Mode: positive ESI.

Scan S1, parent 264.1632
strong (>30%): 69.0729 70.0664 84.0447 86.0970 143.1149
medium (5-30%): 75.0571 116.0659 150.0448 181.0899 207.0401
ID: Small ions: 86.0970 C5H12N+. Possible markers: 86.0970 (leucine or isoleucine immonium). Eluted at 591 s.

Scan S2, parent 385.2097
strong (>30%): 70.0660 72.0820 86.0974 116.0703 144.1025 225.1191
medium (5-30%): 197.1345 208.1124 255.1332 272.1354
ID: Small ions: 116.0703 C5H10NO2+, 86.0974 C5H12N+, 72.0820 C4H10N+, 70.0660 C4H8N+. Possible markers: 86.0974 (leucine or isoleucine immonium), 70.0660 (proline immonium). Eluted at 591 s.

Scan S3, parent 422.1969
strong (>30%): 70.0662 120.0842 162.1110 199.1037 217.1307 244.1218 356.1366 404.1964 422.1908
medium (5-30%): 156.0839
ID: Small ions: 70.0662 C4H8N+. Possible markers: 70.0662 (proline immonium). Eluted at 591 s.

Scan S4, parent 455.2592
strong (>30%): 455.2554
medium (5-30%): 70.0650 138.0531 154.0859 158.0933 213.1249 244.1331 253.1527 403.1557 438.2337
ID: Losses from the precursor: NH3 to 438.2337. Small ions: 70.0650 C4H8N+. Possible markers: 70.0650 (proline immonium). Eluted at 592 s.

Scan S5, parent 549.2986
strong (>30%): 549.2973 [C24H42N6NaO7+ (precursor)]
medium (5-30%): 406.2426 [C18H33N5NaO4+] 407.2285 452.2436
weak (<5%): 278.1833 324.1871 [C11H26N5O6+] 390.2401 [C21H32N3O4+] 434.2368 [C19H33N5NaO5+] 435.2283 514.2636
ID: C24H42N6NaO7+; most likely C24H42N6O7 as [M+Na]+. No structure assigned. Class: Carboxylic acids and derivatives. This ion alone may not settle the call. Estimated probability 0.93. Eluted at 593 s.

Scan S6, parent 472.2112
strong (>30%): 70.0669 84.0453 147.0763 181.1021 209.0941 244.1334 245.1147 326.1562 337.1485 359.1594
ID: Losses from the precursor: C6H10O4 to 326.1562. Small ions: 147.0763 C5H11N2O3+, 84.0453 C4H6NO+. Possible markers: 84.0453 (glutamate or glutamine fragment). Eluted at 594 s.

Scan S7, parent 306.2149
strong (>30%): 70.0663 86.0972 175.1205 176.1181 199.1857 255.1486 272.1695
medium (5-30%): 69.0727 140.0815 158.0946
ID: Small ions: 140.0815 C6H10N3O+, 86.0972 C5H12N+, 70.0663 C4H8N+. Possible markers: 86.0972 (leucine or isoleucine immonium), 70.0663 (proline immonium). Eluted at 596 s.

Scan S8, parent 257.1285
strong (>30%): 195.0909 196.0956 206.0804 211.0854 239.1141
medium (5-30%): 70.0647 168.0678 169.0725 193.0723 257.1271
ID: Ion formula probably C15H17N2O2+. Eluted at 597 s.

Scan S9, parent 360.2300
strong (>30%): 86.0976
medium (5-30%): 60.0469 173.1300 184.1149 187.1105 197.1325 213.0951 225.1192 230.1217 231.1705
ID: Ion formula probably C16H31N4O5+. The selected precursor is its M+1 isotope peak. Estimated probability 0.58. Eluted at 598 s.

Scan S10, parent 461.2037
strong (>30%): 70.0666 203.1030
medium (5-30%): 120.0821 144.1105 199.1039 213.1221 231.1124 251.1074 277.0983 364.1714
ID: Small ions: 120.0821 C8H10N+. Possible markers: 120.0821 (phenylalanine immonium). Eluted at 599 s.

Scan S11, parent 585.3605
strong (>30%): 268.1655 [C13H22N3O3+] 387.2231
medium (5-30%): 70.0673 155.0812 [C7H11N2O2+] 233.1477 240.1693 369.2095 [C12H29N6O7+] 466.3021 [C23H40N5O5+] 585.3577 [C27H49N6O8+ (precursor)]
weak (<5%): 127.0864 [C6H11N2O+]
ID: Ion formula probably C27H49N6O8+. This ion alone may not settle the call. Estimated probability 0.61. Eluted at 601 s.

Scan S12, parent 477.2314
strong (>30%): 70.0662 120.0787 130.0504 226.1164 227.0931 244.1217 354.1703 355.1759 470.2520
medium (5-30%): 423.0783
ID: Small ions: 130.0504 C5H8NO3+, 70.0662 C4H8N+. Possible markers: 70.0662 (proline immonium). Eluted at 607 s.

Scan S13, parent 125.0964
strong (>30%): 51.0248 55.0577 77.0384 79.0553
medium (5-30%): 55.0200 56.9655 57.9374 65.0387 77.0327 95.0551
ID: The ion is C8H13O+. This ion alone may not settle the call. Some main peaks are unassigned, so the spectrum may be mixed. Eluted at 607 s.

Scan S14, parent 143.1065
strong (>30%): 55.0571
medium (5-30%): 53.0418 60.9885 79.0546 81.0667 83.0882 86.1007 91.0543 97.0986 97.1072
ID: C8H15O2+; most likely C8H14O2 as [M+H]+. No structure assigned. Some main peaks are unassigned, so the spectrum may be mixed. Eluted at 607 s.

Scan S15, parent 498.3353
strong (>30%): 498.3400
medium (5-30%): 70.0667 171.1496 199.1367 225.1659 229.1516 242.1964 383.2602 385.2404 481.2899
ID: Unknown. Eluted at 609 s.

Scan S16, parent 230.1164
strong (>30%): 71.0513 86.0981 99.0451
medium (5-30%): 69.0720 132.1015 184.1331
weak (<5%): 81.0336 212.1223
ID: Ion formula probably C14H16NO2+. Eluted at 612 s.

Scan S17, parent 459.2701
strong (>30%): 230.1406 [C11H20NO4+] 362.1535 362.1707
medium (5-30%): 99.0434 [C5H7O2+] 132.0992 184.1383 235.1015 300.1742 [C19H24O3+•] 312.1015 344.1600 [C15H24N2O7+•]
ID: Ion formula probably C22H39N2O8+. This ion alone may not settle the call. Estimated probability 0.57. Eluted at 612 s.

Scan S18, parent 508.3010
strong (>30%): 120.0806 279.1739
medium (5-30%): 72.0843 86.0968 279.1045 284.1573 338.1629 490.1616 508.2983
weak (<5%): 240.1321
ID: Small ions: 120.0806 C8H10N+, 86.0968 C5H12N+. Possible markers: 120.0806 (phenylalanine immonium). Eluted at 612 s.

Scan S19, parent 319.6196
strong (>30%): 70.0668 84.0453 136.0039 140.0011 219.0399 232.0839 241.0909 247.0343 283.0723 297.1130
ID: Small ions: 84.0453 C4H6NO+. Possible markers: 84.0453 (glutamate or glutamine fragment). Eluted at 614 s.

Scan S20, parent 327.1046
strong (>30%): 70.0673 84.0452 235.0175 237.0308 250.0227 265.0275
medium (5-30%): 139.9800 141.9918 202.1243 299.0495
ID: Small ions: 84.0452 C4H6NO+. Possible markers: 84.0452 (glutamate or glutamine fragment). Eluted at 614 s.

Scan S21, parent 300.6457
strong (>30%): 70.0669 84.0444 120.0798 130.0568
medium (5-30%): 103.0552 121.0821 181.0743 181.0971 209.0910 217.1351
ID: Small ions: 84.0444 C4H6NO+. Possible markers: 84.0444 (glutamate or glutamine fragment). Eluted at 615 s.

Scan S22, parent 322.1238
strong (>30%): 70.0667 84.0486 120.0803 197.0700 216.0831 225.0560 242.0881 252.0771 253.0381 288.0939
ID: Small ions: 120.0803 C8H10N+. Possible markers: 120.0803 (phenylalanine immonium). Eluted at 616 s.

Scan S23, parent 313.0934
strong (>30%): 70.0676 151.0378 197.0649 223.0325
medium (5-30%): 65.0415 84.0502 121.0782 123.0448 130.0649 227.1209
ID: Small ions: 130.0649 C9H8N+, 123.0448 C7H7O2+. Possible markers: 130.0649 (indole methylene). Eluted at 617 s.

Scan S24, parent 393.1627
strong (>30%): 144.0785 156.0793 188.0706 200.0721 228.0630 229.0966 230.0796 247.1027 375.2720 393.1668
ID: No annotation. Eluted at 617 s.

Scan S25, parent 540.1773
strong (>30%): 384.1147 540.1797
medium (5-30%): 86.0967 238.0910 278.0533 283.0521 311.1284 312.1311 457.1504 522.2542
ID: Small ions: 86.0967 C5H12N+. Possible markers: 86.0967 (leucine or isoleucine immonium). Eluted at 619 s.

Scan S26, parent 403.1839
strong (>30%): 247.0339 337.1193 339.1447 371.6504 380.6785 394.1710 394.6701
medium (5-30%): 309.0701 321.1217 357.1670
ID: Ion formula probably C16H27N4O8+. This spectrum alone may not be enough to confirm it. Eluted at 620 s.

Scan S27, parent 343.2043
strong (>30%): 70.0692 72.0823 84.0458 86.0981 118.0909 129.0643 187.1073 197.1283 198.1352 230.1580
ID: Not annotated. Eluted at 620 s.

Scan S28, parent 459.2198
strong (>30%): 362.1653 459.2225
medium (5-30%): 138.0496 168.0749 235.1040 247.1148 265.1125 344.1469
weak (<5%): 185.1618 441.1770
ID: The ion is C21H32N4NaO6+. This ion alone may not settle the call. Eluted at 622 s.

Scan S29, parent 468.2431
strong (>30%): 70.0661 [C4H8N+] 181.0967 [C9H13N2O2+] 242.1512 [C11H20N3O3+] 243.1337 [C11H19N2O4+] 337.1508 [C15H21N4O5+]
medium (5-30%): 207.0965 209.0900 260.1612 [C11H22N3O4+] 337.1678 [C19H21N4O2+] 468.2381
ID: C21H34N5O7+; most likely C21H33N5O7 as [M+H]+. No structure assigned. Estimated probability 0.90. Eluted at 622 s.

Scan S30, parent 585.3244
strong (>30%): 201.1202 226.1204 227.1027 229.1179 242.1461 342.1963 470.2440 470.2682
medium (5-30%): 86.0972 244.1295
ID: Small ions: 86.0972 C5H12N+. Possible markers: 86.0972 (leucine or isoleucine immonium). Eluted at 624 s.

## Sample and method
Source given for the study: vinegar
Acquired on: Agilent 5977B,  TripleTOF5600
Sample metadata: material: commercial vinegar
Study: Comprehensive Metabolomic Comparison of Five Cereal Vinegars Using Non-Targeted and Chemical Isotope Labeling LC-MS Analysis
